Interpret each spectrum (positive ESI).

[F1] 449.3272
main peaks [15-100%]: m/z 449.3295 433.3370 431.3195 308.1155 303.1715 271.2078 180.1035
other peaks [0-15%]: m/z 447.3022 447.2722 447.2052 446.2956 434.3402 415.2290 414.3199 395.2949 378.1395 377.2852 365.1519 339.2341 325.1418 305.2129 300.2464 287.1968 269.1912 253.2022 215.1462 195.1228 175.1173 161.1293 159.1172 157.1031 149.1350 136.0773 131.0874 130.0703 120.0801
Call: Precursor loses H2O to 431.3195, 3 H2O to 395.2949. By mass alone: 149.1350 C11H17+. Retention time: 3.3 min.

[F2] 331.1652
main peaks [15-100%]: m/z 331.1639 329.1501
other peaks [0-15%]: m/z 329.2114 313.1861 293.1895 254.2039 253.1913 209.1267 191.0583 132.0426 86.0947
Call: Tentative formulas, best first: C18H23N2O4+ (score 0.12, explains 56%). Retention time: 3.1 min.

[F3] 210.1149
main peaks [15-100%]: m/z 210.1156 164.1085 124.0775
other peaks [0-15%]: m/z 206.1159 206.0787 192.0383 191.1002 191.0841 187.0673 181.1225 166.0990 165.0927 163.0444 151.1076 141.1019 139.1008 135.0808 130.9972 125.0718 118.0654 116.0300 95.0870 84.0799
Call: Likely formula C11H15NO3 ([M+H]+, ion C11H16NO3+). A better scan would help confirm this. Retention time: 3.1 min.
Peak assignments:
  m/z 210.1156 precursor
  m/z 165.0927 C10H13O2+ loss of CH3NO
  m/z 164.1085 C10H14NO+ loss of CH2O2
  m/z 135.0808 C9H11O+ loss of C2H5NO2
  m/z 124.0775 C7H10NO+ loss of C4H6O2
  m/z 118.0654 C8H8N+ loss of C3H8O3
  m/z 95.0870 C7H11+
  m/z 84.0799 C5H10N+

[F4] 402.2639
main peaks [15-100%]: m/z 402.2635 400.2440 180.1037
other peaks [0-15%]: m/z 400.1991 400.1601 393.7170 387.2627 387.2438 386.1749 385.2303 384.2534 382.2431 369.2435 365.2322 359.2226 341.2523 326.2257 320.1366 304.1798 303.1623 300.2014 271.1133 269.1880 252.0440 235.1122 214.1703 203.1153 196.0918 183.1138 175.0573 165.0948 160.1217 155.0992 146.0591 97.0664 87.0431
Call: Precursor loses H2O to 384.2534. By mass alone: 87.0431 C4H7O2+. Retention time: 3.2 min.

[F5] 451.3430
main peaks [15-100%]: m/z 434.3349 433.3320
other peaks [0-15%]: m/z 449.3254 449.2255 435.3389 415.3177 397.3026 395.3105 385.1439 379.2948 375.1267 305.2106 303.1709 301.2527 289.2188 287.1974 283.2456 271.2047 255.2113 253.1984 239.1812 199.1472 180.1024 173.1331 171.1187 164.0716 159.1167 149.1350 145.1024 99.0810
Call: Tentative composition C27H47O5+. This ion alone may not settle the call. Retention time: 3.6 min.
Peak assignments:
  m/z 433.3320 C27H45O4+ loss of H2O
  m/z 397.3026 C23H41O5+ loss of C4H6
  m/z 301.2527 C21H33O+
  m/z 289.2188 C19H29O2+
  m/z 145.1024 C11H13+

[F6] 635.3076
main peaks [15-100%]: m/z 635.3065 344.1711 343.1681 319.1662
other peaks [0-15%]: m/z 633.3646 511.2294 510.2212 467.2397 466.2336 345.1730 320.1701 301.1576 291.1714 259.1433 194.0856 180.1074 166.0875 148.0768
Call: Tentative composition C34H43N4O8+. Retention time: 3.6 min.
Peak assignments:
  m/z 635.3065 precursor
  m/z 511.2294 C31H31N2O5+
  m/z 510.2212 C28H32NO8+
  m/z 466.2336 C26H32N3O5+
  m/z 166.0875 C9H12NO2+
  m/z 148.0768 C9H10NO+

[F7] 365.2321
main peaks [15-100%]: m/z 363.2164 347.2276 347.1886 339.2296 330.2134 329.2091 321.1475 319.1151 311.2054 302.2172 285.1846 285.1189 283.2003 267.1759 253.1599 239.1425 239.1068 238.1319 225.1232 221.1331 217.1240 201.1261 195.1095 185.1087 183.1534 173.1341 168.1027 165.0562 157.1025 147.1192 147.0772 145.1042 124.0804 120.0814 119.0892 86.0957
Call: Precursor loses 2 H2O to 329.2091. By mass alone: 86.0957 C5H12N+. Commonly read as 86.0957 (leucine or isoleucine immonium), though other structures fit. Retention time: 3.0 min.

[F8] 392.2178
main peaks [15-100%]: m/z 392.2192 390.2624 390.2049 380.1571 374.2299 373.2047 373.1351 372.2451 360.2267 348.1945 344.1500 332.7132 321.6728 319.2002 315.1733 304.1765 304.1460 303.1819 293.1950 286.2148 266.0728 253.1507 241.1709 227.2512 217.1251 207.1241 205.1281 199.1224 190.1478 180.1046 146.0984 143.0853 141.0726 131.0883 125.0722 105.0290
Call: Tentative composition C18H31N3NaO5+. This ion alone may not settle the call. Retention time: 3.2 min.
Peak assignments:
  m/z 392.2192 precursor
  m/z 319.2002 C16H28N2NaO3+ loss of C2H3NO2
  m/z 217.1251 C14H17O2+
  m/z 207.1241 C9H19O5+
  m/z 180.1046 C10H14NO2+
  m/z 146.0984 C10H12N+
  m/z 141.0726 C11H9+
  m/z 131.0883 C10H11+
  m/z 125.0722 C6H9N2O+
  m/z 105.0290 C2H5N2O3+

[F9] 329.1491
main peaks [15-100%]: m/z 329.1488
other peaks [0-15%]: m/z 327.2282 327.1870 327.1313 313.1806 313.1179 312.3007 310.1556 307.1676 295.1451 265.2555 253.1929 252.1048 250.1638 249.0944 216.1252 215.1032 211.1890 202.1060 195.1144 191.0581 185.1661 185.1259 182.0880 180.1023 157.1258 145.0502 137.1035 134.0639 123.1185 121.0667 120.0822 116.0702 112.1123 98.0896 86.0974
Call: Ion formula C16H22N2NaO4+; adduct and structure open. This ion alone may not settle the call. Retention time: 2.9 min.

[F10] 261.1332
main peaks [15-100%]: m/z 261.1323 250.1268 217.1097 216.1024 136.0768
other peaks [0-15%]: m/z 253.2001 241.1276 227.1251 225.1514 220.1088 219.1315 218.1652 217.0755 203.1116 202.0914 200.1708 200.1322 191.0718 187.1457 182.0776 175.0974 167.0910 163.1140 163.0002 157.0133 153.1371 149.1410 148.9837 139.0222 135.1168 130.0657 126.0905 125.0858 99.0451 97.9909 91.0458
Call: Precursor loses HF to 241.1276. By mass alone: 149.1410 C5H17N4O+. Retention time: 3.6 min.

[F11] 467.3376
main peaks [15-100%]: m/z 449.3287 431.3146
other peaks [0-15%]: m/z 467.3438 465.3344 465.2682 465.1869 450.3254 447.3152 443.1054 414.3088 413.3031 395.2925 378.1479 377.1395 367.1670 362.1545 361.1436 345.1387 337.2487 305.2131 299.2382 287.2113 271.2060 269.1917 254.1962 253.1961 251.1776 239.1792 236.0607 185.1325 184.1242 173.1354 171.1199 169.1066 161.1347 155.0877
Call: Precursor loses H2O to 449.3287, 2 H2O to 431.3146. Tentative formulas, best first: C26H44N4NaO2+ (score 0.12, explains 75%). Retention time: 3.3 min.

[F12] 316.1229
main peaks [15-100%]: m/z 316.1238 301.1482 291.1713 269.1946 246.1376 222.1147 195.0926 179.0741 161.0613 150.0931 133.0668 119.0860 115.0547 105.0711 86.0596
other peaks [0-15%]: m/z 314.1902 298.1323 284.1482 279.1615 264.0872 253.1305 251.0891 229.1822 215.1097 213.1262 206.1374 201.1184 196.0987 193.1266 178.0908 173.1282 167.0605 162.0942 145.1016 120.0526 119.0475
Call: By mass alone: 86.0596 C4H8NO+. Tentative formulas, best first: C14H22NO5S+ (score 0.28, explains 78%). Retention time: 3.0 min.

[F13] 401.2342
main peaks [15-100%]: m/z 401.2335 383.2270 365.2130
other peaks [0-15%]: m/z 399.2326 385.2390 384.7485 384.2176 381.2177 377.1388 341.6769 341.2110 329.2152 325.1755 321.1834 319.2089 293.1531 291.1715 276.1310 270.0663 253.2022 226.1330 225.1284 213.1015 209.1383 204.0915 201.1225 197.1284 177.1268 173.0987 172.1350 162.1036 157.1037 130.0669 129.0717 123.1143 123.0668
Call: Tentative composition C24H33O5+. Retention time: 3.8 min.

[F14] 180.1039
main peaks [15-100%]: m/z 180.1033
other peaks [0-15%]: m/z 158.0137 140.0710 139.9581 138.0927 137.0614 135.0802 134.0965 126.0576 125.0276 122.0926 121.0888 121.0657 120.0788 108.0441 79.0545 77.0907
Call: Likely formula C10H13NO2 ([M+H]+, ion C10H14NO2+). Retention time: 3.3 min.
Peak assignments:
  m/z 180.1033 precursor
  m/z 140.0710 C7H10NO2+ loss of C3H4
  m/z 138.0927 C8H12NO+ loss of C2H2O
  m/z 137.0614 C8H9O2+ loss of C2H5N
  m/z 135.0802 C9H11O+ loss of CH3NO
  m/z 134.0965 C9H12N+ loss of CH2O2
  m/z 126.0576 C6H8NO2+ loss of C4H6
  m/z 121.0657 C8H9O+ loss of C2H5NO
  m/z 108.0441 C6H6NO+ loss of C4H8O
  m/z 79.0545 C6H7+

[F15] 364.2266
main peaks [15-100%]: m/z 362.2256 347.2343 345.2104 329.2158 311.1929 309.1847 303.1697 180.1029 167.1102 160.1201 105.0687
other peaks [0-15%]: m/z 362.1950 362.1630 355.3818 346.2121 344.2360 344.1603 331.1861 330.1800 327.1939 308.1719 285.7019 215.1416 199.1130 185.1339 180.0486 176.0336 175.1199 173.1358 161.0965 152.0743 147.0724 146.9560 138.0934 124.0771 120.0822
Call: Tentative composition C17H31N3NaO4+. This ion alone may not settle the call. Retention time: 3.2 min.
Peak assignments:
  m/z 346.2121 C17H29N3NaO3+ loss of H2O
  m/z 311.1929 C14H28N2NaO4+ loss of C3H3N
  m/z 309.1847 C16H25N2O4+ loss of CH6NNa
  m/z 303.1697 C15H24N2NaO3+ loss of C2H7NO
  m/z 185.1339 C14H17+
  m/z 175.1199 C9H16N2Na+
  m/z 173.1358 C13H17+
  m/z 138.0934 C8H12NO+
  m/z 124.0771 C7H10NO+
  m/z 120.0822 C8H10N+

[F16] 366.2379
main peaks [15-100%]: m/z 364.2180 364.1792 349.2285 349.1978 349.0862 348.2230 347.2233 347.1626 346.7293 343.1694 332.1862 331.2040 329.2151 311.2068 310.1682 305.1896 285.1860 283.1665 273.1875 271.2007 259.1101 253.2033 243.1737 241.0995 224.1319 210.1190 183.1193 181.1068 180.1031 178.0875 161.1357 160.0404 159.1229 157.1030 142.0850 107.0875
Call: Precursor loses H2O + NH3 to 331.2040. By mass alone: 107.0875 C8H11+. Retention time: 3.3 min.

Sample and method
Sample origin: Mus musculus
Mass spectrometer: maXis
Preparation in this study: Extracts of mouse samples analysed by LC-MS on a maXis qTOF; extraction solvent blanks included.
Genotype: Cd8a knockout
Model: MUP-uPA
Data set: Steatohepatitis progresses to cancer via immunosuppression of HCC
